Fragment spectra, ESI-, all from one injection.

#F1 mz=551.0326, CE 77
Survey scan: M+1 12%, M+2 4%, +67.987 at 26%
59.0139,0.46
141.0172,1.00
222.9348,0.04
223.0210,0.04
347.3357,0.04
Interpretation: Likely salt cluster ion: C14H21O14Na6-. Retention 9.3 min.

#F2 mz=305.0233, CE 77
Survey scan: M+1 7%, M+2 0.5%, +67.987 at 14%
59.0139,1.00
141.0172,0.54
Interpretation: Likely salt cluster ion: C8H12O8Na3-. A better scan would help confirm this. Retention 9.3 min.

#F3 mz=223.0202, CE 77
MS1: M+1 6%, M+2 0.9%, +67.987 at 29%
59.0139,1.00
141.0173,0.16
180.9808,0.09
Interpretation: Likely salt cluster ion: C6H9O6Na2-. Retention 9.3 min.

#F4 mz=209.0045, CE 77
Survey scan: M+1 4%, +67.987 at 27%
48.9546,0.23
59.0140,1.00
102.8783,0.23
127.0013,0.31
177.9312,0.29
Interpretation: Likely salt cluster ion: C5H7O6Na2-. A better scan would help confirm this. Retention 9.3 min.

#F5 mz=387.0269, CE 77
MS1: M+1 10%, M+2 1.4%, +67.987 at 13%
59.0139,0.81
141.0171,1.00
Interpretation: Likely salt cluster ion: C10H15O10Na4-. Retention 9.4 min.

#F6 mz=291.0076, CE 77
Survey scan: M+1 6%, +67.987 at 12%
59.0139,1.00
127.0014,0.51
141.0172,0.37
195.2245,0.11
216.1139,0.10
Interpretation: Composition C7H14Cl2N2O4P-; not identified further. A better scan would help confirm this. Some main peaks are unassigned, so the spectrum may be mixed. Retention 9.4 min.

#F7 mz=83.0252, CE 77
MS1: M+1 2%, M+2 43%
41.0146,0.39
46.0463,0.05
63.9503,0.05
68.0019,0.08 = C2N2O-•
83.0253,1.00 = C3H3N2O- precursor
Interpretation: Ion C3H3N2O-, likely [M-H]- of C3H4N2O; structure open. Retention 9.4 min.

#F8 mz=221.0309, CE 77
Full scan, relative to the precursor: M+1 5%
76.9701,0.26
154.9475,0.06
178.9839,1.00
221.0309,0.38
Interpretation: Reads as inorganic or metal-containing ion. Retention 9.4 min.

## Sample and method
Organism: Escherichia coli
Mass spectrometer: Thermo Orbitrap Exploris 240
Material: bacterial cell pellet
Strain: clinical isolate
Time: 2 h
Dose: 4x MIC
Dataset: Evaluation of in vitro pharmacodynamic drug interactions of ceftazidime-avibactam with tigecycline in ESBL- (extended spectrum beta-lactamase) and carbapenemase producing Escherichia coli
